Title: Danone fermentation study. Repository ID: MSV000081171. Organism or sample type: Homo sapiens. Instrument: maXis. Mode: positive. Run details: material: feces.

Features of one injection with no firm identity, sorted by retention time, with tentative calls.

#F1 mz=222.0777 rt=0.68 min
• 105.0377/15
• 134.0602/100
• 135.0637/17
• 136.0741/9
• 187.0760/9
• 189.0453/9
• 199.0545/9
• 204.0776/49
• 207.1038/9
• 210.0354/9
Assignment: No confident formula. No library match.

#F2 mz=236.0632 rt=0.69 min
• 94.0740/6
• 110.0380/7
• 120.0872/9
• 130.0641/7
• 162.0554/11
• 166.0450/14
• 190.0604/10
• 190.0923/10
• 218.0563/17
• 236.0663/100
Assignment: No confident formula. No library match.

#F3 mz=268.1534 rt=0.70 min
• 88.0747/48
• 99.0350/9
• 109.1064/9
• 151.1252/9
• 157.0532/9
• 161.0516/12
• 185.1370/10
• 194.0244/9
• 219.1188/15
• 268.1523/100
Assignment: Fragments with one fitting formula: 88.0747 C4H10NO+. No confident formula. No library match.

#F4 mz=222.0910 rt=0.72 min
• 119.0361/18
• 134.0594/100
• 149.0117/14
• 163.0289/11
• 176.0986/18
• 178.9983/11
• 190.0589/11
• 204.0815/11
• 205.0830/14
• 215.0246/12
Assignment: Candidate ion formulas, none certain: C15H12NO+, score 0.49. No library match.

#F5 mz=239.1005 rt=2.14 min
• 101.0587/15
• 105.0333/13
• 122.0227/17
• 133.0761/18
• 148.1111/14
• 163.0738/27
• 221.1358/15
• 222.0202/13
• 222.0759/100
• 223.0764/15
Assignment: No confident formula. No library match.

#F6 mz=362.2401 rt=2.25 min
• 105.0336/3 C7H5O+
• 116.0699/2 C5H10NO2+
• 120.0796/2 C8H10N+
• 163.0738/16 C10H11O2+
• 164.0791/4
• 213.1700/2
• 217.0917/2
• 219.1522/3
• 247.1423/3
• 362.2415/100 C18H33N3NaO3+ (precursor)
Assignment: Best ion formula, uncertain: C18H33N3NaO3+. This ion alone may not settle the call. Confidence 0.63.

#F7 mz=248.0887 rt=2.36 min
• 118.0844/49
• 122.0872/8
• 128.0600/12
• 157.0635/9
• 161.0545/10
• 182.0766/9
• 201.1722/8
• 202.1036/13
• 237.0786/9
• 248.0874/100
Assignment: Composition C11H15NNaO4+; not identified further. This ion alone may not settle the call.

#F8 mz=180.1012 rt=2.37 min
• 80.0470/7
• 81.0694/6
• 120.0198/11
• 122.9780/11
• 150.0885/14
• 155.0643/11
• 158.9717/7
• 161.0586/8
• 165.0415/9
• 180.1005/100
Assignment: Composition C10H14NO2+; not identified further. May be an in-source fragment.

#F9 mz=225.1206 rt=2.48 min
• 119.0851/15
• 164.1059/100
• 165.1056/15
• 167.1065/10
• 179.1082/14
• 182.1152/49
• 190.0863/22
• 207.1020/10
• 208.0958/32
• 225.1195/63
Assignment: Neutral losses: HNCO to 182.1152. Fragments with one fitting formula: 164.1059 C10H14NO+. No confident formula. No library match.

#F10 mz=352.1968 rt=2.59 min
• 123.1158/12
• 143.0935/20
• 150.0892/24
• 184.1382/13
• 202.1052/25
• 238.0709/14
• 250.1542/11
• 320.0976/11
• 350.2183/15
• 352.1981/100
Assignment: Fragments with one fitting formula: 123.1158 C9H15+. No confident formula. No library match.

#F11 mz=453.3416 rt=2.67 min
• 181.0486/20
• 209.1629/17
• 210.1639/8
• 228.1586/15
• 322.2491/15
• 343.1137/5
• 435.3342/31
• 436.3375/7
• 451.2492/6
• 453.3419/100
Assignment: Best ion formula, uncertain: C24H45N4O4+. A better scan would help confirm this.

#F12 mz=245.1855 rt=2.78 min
• 86.0953/100 C5H12N+
• 87.0981/4
• 163.1205/4
• 189.1135/5
• 199.1832/5
• 200.1827/4
• 203.0644/4
• 222.0628/4
• 228.1426/3
• 245.1845/30 C12H25N2O3+ (precursor)
Assignment: Likely formula C12H24N2O3 ([M+H]+, ion C12H25N2O3+). Class: Carboxylic acids and derivatives. Confidence 0.90.
Chance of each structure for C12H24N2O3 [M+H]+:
  Leucylleucine, CC(C)CC(N)C(=O)NC(CC(C)C)C(=O)O: 0.10
  H-Leu-Ile-OH, CCC(C)C(NC(=O)C(N)CC(C)C)C(=O)O: 0.10
  H-Ile-Leu-OH, CCC(C)C(N)C(=O)NC(CC(C)C)C(=O)O: 0.07
  Isoleucylisoleucine, CCC(C)C(N)C(=O)NC(C(=O)O)C(C)CC: 0.04
  none of these: 0.69

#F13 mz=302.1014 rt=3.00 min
• 107.0471/59
• 108.0516/11
• 132.0293/12 C4H6NO4+
• 136.0379/100 C7H6NO2+
• 154.0489/89 C7H8NO3+
• 209.1151/15
• 237.1574/11
• 249.1524/12
• 267.1571/39
• 284.1278/13
Assignment: Best ion formula, uncertain: C16H16NO5+. Confidence 0.57.

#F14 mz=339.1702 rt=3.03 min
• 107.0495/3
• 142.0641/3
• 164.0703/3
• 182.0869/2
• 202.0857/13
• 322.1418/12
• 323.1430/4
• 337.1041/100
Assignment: Best ion formula, uncertain: C20H23N2O3+. Some main peaks are unassigned, so the spectrum may be mixed.

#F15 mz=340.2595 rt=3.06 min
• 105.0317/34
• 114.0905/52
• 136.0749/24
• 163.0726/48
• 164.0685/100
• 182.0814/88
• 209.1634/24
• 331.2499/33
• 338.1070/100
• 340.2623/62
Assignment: Fragments with one fitting formula: 136.0749 C8H10NO+, 114.0905 C6H12NO+. Commonly read as 136.0749 (tyrosine immonium), though other structures fit. No confident formula. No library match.

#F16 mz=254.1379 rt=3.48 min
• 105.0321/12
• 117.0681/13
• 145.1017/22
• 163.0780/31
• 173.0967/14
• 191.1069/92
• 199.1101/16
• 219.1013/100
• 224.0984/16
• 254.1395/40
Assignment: Best ion formula, uncertain: C13H20NO4+.

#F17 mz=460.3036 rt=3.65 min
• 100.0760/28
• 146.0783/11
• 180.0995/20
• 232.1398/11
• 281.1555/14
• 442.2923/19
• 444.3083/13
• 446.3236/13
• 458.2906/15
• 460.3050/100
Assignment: Neutral losses: H2O to 442.2923. No confident formula. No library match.

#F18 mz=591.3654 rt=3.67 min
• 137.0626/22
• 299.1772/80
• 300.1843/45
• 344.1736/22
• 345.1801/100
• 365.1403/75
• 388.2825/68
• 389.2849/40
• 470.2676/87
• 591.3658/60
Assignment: No confident formula. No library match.

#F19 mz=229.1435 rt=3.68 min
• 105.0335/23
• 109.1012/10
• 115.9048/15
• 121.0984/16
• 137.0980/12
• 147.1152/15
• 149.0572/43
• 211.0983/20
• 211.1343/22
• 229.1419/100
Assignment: Best ion formula, uncertain: C12H21O4+. A better scan would help confirm this.

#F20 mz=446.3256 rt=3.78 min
• 156.0959/3
• 161.1314/9 C12H17+
• 162.1339/2
• 271.2058/23
• 272.2077/3
• 381.2773/3 C26H37O2+ (loss of CH7NO2)
• 428.3143/51 C27H42NO3+ (loss of H2O)
• 429.3158/17
• 430.3267/5
• 446.3254/100 C27H44NO4+ (precursor)
Assignment: Best ion formula, uncertain: C27H44NO4+. A better scan would help confirm this. Confidence 0.89.

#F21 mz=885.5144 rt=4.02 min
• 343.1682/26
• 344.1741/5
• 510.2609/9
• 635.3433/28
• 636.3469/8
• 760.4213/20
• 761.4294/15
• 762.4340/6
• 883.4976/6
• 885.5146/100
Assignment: No confident formula. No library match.

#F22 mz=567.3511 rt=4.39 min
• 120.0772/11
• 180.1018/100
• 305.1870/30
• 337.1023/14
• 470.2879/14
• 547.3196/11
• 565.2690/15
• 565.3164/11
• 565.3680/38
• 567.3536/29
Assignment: No confident formula. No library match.

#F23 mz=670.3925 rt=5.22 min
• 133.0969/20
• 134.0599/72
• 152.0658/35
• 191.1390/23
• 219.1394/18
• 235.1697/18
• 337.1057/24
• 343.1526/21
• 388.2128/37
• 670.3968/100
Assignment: Fragments with one fitting formula: 133.0969 C5H13N2O2+. No confident formula. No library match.

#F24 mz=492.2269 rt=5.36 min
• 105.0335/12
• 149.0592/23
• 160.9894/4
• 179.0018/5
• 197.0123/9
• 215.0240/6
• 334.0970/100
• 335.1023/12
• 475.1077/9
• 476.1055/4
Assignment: No confident formula. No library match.

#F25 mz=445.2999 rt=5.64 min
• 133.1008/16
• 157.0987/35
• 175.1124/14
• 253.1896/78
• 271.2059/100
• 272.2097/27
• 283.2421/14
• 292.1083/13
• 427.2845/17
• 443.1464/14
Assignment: Fragments with one fitting formula: 133.1008 C10H13+. No confident formula. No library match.

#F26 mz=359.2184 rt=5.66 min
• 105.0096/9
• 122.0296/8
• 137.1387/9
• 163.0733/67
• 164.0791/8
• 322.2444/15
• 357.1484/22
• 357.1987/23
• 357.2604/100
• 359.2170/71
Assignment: Best ion formula, uncertain: C20H32NaO4+. A better scan would help confirm this.

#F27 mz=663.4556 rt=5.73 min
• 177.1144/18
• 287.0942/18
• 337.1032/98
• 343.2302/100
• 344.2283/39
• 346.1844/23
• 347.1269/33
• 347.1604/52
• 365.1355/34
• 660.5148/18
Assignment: Best ion formula, uncertain: C40H64NaO6+. This ion alone may not settle the call.

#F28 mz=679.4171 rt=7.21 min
• 337.1048/16 C20H17O5+
• 365.1337/18 C20H22NaO5+
• 366.1308/4
• 379.2811/8
• 519.3459/8 C34H47O4+
• 559.3772/3 C37H51O4+
• 619.3950/13 C37H56NaO6+ (loss of C2H4O2)
• 620.4020/6
• 677.4800/6
• 679.4187/100 C39H60NaO8+ (precursor)
Assignment: Best ion formula, uncertain: C39H60NaO8+. Confidence 0.80.

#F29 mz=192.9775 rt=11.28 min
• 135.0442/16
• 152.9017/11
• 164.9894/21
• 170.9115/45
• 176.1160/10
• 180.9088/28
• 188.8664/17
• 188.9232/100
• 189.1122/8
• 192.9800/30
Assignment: Reads as inorganic or metal-containing ion. Confidence 0.65.
